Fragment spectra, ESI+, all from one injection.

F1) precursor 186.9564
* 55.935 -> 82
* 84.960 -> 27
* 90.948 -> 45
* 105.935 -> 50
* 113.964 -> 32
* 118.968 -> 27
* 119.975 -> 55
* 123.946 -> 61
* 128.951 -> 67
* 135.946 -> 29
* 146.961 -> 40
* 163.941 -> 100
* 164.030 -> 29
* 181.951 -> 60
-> Likely inorganic or metal-containing ion. (p = 0.80). It comes off at 6.2 min.

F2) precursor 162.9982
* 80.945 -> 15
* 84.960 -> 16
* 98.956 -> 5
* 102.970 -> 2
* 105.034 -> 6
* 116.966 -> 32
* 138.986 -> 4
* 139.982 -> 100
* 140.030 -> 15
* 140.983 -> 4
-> Likely inorganic or metal-containing ion. (p = 0.80). It comes off at 6.2 min.

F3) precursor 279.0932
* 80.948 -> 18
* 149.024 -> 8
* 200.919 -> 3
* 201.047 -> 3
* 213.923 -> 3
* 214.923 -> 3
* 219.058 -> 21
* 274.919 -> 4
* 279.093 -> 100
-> Tentative composition C18H16OP+. This scan alone may not settle the call. It comes off at 6.2 min.

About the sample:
MS platform: Q-Exactive plus
Study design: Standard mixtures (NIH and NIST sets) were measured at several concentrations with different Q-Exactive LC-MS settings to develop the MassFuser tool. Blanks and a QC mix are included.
Sample: run type: blank
Data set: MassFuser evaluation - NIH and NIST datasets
